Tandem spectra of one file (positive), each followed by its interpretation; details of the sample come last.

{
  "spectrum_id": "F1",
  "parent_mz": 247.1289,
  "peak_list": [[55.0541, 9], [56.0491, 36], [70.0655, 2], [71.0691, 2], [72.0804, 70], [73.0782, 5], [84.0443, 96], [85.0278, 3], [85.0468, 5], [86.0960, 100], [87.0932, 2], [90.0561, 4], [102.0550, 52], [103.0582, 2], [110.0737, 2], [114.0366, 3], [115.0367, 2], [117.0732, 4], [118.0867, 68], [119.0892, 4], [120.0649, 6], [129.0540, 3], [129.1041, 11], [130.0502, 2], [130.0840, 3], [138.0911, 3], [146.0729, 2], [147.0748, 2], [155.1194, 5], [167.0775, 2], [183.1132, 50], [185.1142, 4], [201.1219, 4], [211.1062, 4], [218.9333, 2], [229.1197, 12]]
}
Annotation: Assigned ions: 86.0960 C5H12N+, 84.0443 C4H6NO+, 72.0804 C4H10N+. Tentatively H-glu-val-oh, CC(C)C(NC(=O)C(N)CCC(=O)O)C(=O)O or a related isomer (C10H18N2O5, [M+H]+). Likely class: Carboxylic acids and derivatives. Retention 129 s.
Structure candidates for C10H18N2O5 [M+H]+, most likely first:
42% H-glu-val-oh, CC(C)C(NC(=O)C(N)CCC(=O)O)C(=O)O
5% gamma-glutamylvaline, CC(C)C(NC(=O)CCC(N)C(=O)O)C(=O)O
53% other

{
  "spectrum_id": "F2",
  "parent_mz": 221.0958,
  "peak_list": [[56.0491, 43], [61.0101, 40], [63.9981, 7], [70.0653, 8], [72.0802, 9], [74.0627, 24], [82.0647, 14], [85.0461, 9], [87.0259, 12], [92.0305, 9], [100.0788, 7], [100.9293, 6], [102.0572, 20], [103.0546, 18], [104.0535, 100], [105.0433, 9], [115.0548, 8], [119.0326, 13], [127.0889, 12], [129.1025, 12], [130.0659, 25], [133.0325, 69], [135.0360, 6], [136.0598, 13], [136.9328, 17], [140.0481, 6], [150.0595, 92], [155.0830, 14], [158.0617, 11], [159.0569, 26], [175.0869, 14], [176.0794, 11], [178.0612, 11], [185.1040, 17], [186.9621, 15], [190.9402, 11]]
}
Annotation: Fragment formulas: 150.0595 C5H12NO2S+, 104.0535 C4H10NS+. Ion C8H17N2O3S+, likely [M+H]+ of C8H16N2O3S; structure open. Likely class: Carboxylic acids and derivatives. Retention 130 s.
Structure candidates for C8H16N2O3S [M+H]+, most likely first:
38% Alanyl-methionine, CSCCC(NC(=O)C(C)N)C(=O)O
10% 2-(3-aminopropanoylamino)-4-methylsulfanylbutanoic acid, CSCCC(NC(=O)CCN)C(=O)O
3% 2-(ethylcarbamoylamino)-4-methylsulfanylbutanoic acid, CCNC(=O)NC(CCSC)C(=O)O
49% other

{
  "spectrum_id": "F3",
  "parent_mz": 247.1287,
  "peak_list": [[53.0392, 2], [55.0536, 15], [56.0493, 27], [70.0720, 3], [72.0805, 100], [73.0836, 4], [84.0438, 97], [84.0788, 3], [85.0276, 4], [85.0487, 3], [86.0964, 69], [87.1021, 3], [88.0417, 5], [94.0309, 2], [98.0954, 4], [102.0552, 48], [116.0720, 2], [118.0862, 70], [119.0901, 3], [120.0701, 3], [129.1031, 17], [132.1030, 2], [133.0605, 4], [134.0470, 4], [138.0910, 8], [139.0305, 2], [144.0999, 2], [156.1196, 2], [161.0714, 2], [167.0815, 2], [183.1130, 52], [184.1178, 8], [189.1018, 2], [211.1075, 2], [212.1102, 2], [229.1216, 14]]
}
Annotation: Fragment formulas: 183.1130 C9H15N2O2+, 118.0862 C5H12NO2+, 102.0552 C4H8NO2+, 86.0964 C5H12N+, 84.0438 C4H6NO+, 72.0805 C4H10N+. Tentatively H-glu-val-oh, CC(C)C(NC(=O)C(N)CCC(=O)O)C(=O)O or a related isomer (C10H18N2O5, [M+H]+). Likely class: Carboxylic acids and derivatives. Retention 130 s.
Structure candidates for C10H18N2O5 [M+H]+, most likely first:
63% H-glu-val-oh, CC(C)C(NC(=O)C(N)CCC(=O)O)C(=O)O
4% gamma-glutamylvaline, CC(C)C(NC(=O)CCC(N)C(=O)O)C(=O)O
33% other

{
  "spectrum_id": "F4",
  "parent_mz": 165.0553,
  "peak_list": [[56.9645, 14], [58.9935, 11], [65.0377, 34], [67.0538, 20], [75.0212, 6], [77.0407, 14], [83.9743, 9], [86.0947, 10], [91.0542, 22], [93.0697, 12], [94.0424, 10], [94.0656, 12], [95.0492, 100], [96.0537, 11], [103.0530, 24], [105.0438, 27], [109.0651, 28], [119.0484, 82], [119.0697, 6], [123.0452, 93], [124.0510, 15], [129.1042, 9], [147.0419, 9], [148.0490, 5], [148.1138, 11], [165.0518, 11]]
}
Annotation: Neutral losses: C2H2O to 123.0452, C2H2O3 to 91.0542. Small ions: 109.0651 C7H9O+, 93.0697 C7H9+, 91.0542 C7H7+, 67.0538 C5H7+. Commonly read as 91.0542 (benzyl or tropylium), though other structures fit. Retention 130 s.

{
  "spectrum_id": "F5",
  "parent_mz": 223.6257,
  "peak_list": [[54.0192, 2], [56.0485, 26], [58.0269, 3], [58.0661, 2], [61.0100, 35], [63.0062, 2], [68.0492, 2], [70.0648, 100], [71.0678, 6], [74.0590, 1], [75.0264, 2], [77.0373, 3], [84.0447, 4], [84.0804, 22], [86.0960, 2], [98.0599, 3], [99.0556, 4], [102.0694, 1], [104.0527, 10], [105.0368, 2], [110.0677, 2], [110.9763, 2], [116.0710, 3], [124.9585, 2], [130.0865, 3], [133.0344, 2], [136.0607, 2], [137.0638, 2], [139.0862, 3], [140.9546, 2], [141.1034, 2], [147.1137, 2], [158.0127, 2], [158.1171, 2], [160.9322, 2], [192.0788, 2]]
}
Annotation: Unknown. Retention 131 s.

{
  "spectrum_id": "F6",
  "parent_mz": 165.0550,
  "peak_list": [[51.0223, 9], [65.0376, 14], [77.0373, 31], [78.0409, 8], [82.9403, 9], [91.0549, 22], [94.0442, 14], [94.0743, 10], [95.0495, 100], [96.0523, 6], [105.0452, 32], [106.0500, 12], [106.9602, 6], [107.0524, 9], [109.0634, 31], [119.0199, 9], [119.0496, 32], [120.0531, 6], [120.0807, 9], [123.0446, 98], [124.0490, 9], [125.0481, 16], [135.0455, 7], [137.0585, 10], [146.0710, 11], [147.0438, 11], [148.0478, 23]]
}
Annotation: The ion is C9H9O3+. This scan alone may not settle the call. Retention 131 s.

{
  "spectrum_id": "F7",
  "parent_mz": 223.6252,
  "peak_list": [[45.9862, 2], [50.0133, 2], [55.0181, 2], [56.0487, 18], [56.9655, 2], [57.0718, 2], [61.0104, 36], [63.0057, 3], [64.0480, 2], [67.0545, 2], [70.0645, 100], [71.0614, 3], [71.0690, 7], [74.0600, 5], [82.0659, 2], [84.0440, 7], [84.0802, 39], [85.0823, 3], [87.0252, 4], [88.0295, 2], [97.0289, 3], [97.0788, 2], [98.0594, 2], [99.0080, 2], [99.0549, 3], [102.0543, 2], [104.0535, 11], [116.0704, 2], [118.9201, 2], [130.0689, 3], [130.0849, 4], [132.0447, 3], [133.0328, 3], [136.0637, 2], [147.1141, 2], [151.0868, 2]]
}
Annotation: Not annotated. Retention 131 s.

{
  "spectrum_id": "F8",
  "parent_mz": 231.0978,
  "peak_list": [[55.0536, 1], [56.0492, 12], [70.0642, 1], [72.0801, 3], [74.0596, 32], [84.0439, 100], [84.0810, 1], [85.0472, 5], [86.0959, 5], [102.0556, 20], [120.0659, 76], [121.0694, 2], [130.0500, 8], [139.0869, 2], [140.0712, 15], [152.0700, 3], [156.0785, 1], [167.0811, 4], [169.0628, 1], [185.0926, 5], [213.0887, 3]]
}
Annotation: Fragment formulas: 140.0712 C7H10NO2+, 120.0659 C4H10NO3+, 102.0556 C4H8NO2+, 84.0439 C4H6NO+, 74.0596 C3H8NO+, 56.0492 C3H6N+. Tentatively Glu-Thr, CC(O)C(NC(=O)C(N)CCC(=O)O)C(=O)O or a related isomer (C9H16N2O6, [M+H-H2O]+). Likely class: Carboxylic acids and derivatives. Retention 132 s.
Structure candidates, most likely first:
25% CC(O)C(NC(=O)C1CCC(=O)N1)C(=O)O as [M+H]+
20% Glu-Thr, CC(O)C(NC(=O)C(N)CCC(=O)O)C(=O)O as [M+H-H2O]+
4% gamma-glutamylthreonine, CC(O)C(NC(=O)CCC(N)C(=O)O)C(=O)O as [M+H-H2O]+
51% other

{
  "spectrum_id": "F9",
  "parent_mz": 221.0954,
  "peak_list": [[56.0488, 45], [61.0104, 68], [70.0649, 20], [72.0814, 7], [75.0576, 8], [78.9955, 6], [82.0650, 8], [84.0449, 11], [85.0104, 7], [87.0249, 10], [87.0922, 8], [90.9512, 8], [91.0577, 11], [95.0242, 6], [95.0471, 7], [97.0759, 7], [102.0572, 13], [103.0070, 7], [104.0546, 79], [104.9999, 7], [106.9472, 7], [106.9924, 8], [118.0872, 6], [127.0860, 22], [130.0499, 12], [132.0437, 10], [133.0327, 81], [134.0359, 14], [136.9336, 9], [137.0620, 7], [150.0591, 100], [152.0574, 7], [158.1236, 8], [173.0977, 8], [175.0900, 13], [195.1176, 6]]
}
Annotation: Main product ions: 150.0591 C5H12NO2S+, 133.0327 C5H9O2S+, 61.0104 C2H5S+, 56.0488 C3H6N+. [M+H]+ of C8H16N2O3S; probably Alanyl-methionine, CSCCC(NC(=O)C(C)N)C(=O)O or a near isomer. Likely class: Carboxylic acids and derivatives. Retention 132 s.
Structure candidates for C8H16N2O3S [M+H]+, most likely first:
72% Alanyl-methionine, CSCCC(NC(=O)C(C)N)C(=O)O
28% other

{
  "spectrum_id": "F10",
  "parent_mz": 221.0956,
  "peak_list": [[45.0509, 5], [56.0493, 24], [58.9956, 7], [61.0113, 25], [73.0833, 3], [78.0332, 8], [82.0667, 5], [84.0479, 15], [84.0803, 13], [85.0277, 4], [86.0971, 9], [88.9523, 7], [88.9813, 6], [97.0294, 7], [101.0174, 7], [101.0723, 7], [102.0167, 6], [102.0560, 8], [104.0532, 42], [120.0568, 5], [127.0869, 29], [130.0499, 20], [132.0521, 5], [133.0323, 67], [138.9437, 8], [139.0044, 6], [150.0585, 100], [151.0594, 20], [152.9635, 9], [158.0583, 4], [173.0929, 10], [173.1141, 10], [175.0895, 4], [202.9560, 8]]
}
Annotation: Assigned ions: 150.0585 C5H12NO2S+, 133.0323 C5H9O2S+, 127.0869 C6H11N2O+, 104.0532 C4H10NS+. [M+H]+ of C8H16N2O3S; probably Alanyl-methionine, CSCCC(NC(=O)C(C)N)C(=O)O or a near isomer. Likely class: Carboxylic acids and derivatives. Retention 133 s.
Structure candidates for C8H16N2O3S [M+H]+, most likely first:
72% Alanyl-methionine, CSCCC(NC(=O)C(C)N)C(=O)O
28% other

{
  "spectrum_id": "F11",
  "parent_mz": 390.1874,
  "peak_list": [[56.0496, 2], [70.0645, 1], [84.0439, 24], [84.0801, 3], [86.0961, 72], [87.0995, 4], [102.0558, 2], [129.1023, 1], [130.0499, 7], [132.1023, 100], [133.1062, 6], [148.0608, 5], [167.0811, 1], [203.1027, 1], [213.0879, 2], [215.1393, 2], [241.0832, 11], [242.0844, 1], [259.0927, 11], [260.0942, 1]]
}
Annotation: Fragment formulas: 259.0927 C10H15N2O6+, 132.1023 C6H14NO2+, 86.0961 C5H12N+, 84.0439 C4H6NO+. Tentatively Glu-Glu-Ile, CCC(C)C(NC(=O)C(CCC(=O)O)NC(=O)C(N)CCC(=O)O)C(=O)O or a related isomer (C16H27N3O8, [M+H]+). Retention 134 s.
Structure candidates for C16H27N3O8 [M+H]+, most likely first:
30% Glu-Glu-Ile, CCC(C)C(NC(=O)C(CCC(=O)O)NC(=O)C(N)CCC(=O)O)C(=O)O
10% Glu-Glu-Leu, CC(C)CC(NC(=O)C(CCC(=O)O)NC(=O)C(N)CCC(=O)O)C(=O)O
3% Glu-Ile-Glu, CCC(C)C(NC(=O)C(N)CCC(=O)O)C(=O)NC(CCC(=O)O)C(=O)O
57% other

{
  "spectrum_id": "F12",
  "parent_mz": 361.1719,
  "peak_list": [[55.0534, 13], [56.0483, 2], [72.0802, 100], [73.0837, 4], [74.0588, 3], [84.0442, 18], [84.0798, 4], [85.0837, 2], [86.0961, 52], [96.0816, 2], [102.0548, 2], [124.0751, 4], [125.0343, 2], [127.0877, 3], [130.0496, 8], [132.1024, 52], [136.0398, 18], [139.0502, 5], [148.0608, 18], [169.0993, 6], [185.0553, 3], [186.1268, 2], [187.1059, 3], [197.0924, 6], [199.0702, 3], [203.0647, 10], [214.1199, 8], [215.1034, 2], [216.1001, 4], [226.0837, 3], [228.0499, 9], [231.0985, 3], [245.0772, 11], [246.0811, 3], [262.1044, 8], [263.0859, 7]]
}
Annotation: Fragment formulas: 148.0608 C5H10NO4+, 136.0398 C7H6NO2+, 132.1024 C6H14NO2+, 86.0961 C5H12N+, 84.0442 C4H6NO+, 72.0802 C4H10N+. Tentatively Val-Asn-Glu, CC(C)C(N)C(=O)NC(CC(N)=O)C(=O)NC(CCC(=O)O)C(=O)O or a related isomer (C14H24N4O7, [M+H]+). Retention 134 s.
Structure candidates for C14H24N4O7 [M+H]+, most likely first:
42% Val-Asn-Glu, CC(C)C(N)C(=O)NC(CC(N)=O)C(=O)NC(CCC(=O)O)C(=O)O
58% other

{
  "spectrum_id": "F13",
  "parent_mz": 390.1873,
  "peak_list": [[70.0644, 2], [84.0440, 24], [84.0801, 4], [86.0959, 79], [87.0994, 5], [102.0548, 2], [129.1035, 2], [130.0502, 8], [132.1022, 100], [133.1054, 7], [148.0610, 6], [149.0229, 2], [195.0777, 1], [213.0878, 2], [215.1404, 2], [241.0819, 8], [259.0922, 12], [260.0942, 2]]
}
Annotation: Fragment formulas: 132.1022 C6H14NO2+, 86.0959 C5H12N+, 84.0440 C4H6NO+. Tentatively Glu-Glu-Ile, CCC(C)C(NC(=O)C(CCC(=O)O)NC(=O)C(N)CCC(=O)O)C(=O)O or a related isomer (C16H27N3O8, [M+H]+). Retention 134 s.
Structure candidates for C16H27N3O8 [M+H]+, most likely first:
30% Glu-Glu-Ile, CCC(C)C(NC(=O)C(CCC(=O)O)NC(=O)C(N)CCC(=O)O)C(=O)O
10% Glu-Glu-Leu, CC(C)CC(NC(=O)C(CCC(=O)O)NC(=O)C(N)CCC(=O)O)C(=O)O
3% Glu-Ile-Glu, CCC(C)C(NC(=O)C(N)CCC(=O)O)C(=O)NC(CCC(=O)O)C(=O)O
57% other

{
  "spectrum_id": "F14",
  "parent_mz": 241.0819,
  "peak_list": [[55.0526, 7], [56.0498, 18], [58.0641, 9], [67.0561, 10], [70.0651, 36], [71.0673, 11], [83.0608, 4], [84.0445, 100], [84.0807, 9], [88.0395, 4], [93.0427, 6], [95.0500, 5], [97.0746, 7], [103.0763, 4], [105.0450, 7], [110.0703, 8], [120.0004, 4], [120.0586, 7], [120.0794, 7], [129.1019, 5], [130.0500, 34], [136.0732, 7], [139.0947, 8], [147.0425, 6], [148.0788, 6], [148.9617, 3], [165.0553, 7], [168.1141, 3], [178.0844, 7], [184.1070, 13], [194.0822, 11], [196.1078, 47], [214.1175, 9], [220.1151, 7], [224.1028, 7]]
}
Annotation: Fragments: 84.0445 C4H6NO+, 70.0651 C4H8N+. Best ion formula, uncertain: C10H13N2O5+. Likely class: Carboxylic acids and derivatives. Retention 135 s.

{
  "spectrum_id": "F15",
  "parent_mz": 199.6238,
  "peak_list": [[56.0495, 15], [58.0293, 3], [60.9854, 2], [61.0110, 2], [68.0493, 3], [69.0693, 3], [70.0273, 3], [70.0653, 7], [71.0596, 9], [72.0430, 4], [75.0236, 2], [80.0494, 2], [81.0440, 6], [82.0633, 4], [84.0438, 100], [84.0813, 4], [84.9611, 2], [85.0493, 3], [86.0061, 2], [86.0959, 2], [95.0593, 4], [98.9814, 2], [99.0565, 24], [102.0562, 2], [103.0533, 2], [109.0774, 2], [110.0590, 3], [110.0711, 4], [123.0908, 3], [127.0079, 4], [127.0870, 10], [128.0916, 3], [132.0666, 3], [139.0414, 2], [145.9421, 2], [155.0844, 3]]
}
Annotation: Unknown. Retention 135 s.

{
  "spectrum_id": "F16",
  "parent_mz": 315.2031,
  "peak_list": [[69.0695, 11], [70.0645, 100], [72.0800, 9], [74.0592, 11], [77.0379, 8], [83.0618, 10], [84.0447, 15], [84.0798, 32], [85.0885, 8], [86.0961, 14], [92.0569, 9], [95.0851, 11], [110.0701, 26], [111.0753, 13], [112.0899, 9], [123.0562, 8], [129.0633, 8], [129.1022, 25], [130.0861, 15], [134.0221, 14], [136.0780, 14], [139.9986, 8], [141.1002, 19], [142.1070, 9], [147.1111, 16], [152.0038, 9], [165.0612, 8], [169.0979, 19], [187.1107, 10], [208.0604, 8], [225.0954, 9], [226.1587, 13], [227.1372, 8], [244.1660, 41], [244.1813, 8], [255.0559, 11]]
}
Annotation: Main product ions: 244.1660 C11H22N3O3+, 169.0979 C8H13N2O2+, 130.0861 C6H12NO2+, 129.1022 C6H13N2O+, 84.0447 C4H6NO+, 70.0645 C4H8N+. Tentatively alanylprolyllysine, CC(N)C(=O)N1CCCC1C(=O)NC(CCCCN)C(=O)O or a related isomer (C14H26N4O4, [M+H]+). Retention 135 s.
Structure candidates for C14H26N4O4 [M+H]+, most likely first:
32% alanylprolyllysine, CC(N)C(=O)N1CCCC1C(=O)NC(CCCCN)C(=O)O
13% prolylalanyllysine, CC(NC(=O)C1CCCN1)C(=O)NC(CCCCN)C(=O)O
9% Pro-Lys-Ala, CC(NC(=O)C(CCCCN)NC(=O)C1CCCN1)C(=O)O
3% Lys-Pro-Ala, CC(NC(=O)C1CCCN1C(=O)C(N)CCCCN)C(=O)O
3% CNCC(=O)N1CCCC1C(=O)NC(CCCCN)C(=O)O (in silico)
40% other

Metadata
Source: Pseudomonas aeruginosa
Acquired on: timsTOF Pro
Method: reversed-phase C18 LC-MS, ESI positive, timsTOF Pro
Extract: methanol
Material: bacterial cell pellet
Time: grown to OD600 about 2
Strain: isolate F2224
Medium: LB medium
Data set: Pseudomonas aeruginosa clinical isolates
Keywords: Pseudomonas aeruginosa
Repository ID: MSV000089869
